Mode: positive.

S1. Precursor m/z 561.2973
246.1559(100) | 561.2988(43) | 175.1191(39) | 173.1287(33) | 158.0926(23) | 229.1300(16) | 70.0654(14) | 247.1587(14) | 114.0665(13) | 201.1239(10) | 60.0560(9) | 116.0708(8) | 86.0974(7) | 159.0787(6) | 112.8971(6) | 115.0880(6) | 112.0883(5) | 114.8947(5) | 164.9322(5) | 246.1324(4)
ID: By mass alone: 116.0708 C5H10NO2+, 86.0974 C5H12N+, 70.0654 C4H8N+. No formula scored well. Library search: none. RT 32 s.

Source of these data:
Organism or sample type: Mus musculus
Acquired on: Q-Exactive
Study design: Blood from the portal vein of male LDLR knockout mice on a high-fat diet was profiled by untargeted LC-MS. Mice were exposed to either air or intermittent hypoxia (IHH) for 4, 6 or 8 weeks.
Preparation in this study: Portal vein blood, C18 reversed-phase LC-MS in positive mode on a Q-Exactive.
Sample: time: 6 weeks; method: C18 reversed-phase, positive mode, Q-Exactive; latitude and longitude as deposited: 32.84 N, 117.26 W; treatment: intermittent hypoxia (IHH); genotype: LDLR knockout; material: portal vein blood; medium: high-fat diet
Dataset: Mouse Blood Metabolites
Accession: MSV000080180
